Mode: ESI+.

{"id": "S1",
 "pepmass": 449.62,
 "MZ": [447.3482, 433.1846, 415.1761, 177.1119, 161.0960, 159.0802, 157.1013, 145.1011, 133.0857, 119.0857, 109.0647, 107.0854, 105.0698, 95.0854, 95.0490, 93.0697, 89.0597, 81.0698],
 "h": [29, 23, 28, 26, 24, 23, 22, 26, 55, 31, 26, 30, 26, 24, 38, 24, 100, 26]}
Low-mass fragments fit 157.1013 C12H13+, 119.0857 C9H11+, 109.0647 C7H9O+, 107.0854 C8H11+, 105.0698 C8H9+, 95.0854 C7H11+, 95.0490 C6H7O+, 93.0697 C7H9+, 89.0597 C4H9O2+, 81.0698 C6H9+. Formula: undetermined. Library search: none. Eluted at 6.0 min.

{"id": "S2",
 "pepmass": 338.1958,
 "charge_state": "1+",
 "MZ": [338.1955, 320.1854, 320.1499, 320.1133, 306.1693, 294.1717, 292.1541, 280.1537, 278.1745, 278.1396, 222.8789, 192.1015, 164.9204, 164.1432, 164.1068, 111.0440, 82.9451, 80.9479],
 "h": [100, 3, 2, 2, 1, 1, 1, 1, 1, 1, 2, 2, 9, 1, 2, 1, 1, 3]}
Low-mass fragments fit 164.1432 C11H18N+, 164.1068 C10H14NO+, 111.0440 C6H7O2+. Formula: undetermined. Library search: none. Eluted at 0.7 min.

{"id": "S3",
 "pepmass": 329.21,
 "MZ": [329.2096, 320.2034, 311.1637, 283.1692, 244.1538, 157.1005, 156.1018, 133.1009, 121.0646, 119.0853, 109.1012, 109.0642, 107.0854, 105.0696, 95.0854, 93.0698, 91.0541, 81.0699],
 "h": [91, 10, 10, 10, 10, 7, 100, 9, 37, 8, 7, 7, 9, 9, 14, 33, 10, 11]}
Low-mass fragments fit 157.1005 C12H13+, 121.0646 C8H9O+, 119.0853 C9H11+, 109.1012 C8H13+, 107.0854 C8H11+, 105.0696 C8H9+, 95.0854 C7H11+, 93.0698 C7H9+, 91.0541 C7H7+, 81.0699 C6H9+. Formula: undetermined. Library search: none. Eluted at 7.3 min.

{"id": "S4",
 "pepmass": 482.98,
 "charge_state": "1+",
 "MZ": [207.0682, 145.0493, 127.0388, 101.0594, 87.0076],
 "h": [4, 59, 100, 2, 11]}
Low-mass fragments fit 127.0388 C6H7O3+, 87.0076 C3H3O3+. Formula: undetermined. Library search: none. Eluted at 7.8 min.

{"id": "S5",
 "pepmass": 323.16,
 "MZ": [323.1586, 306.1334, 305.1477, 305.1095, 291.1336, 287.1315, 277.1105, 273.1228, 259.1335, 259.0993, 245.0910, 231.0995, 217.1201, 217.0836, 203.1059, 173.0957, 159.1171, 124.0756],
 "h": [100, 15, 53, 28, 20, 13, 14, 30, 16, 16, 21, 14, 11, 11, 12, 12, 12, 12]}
Low-mass fragments fit 159.1171 C12H15+, 124.0756 C7H10NO+. Formula: undetermined. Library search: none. Eluted at 3.8 min.

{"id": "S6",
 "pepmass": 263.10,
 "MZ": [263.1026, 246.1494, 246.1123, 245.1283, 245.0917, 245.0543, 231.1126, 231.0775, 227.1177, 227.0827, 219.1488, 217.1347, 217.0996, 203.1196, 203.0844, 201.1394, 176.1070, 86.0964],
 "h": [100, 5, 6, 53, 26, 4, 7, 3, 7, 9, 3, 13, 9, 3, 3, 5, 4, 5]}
Low-mass fragments fit 86.0964 C5H12N+. Formula: undetermined. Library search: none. Eluted at 2.6 min.

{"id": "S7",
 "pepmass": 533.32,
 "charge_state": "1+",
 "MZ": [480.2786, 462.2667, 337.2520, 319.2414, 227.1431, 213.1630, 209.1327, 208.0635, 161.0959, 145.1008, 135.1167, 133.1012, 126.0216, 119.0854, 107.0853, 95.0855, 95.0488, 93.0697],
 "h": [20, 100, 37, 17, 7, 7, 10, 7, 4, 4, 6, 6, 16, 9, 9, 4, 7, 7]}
Low-mass fragments fit 135.1167 C10H15+, 119.0854 C9H11+, 107.0853 C8H11+, 95.0488 C6H7O+, 93.0697 C7H9+. Formula: undetermined. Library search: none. Eluted at 6.9 min.

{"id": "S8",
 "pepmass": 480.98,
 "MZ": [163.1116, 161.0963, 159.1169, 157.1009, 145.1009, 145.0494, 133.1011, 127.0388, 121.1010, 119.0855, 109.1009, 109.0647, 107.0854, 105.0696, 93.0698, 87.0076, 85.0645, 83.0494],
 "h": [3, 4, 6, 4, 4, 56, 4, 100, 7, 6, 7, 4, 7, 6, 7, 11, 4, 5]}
Low-mass fragments fit 159.1169 C12H15+, 145.0494 C6H9O4+, 127.0388 C6H7O3+, 121.1010 C9H13+, 119.0855 C9H11+, 109.1009 C8H13+, 107.0854 C8H11+, 105.0696 C8H9+, 93.0698 C7H9+, 87.0076 C3H3O3+. Formula: undetermined. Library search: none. Eluted at 7.9 min.
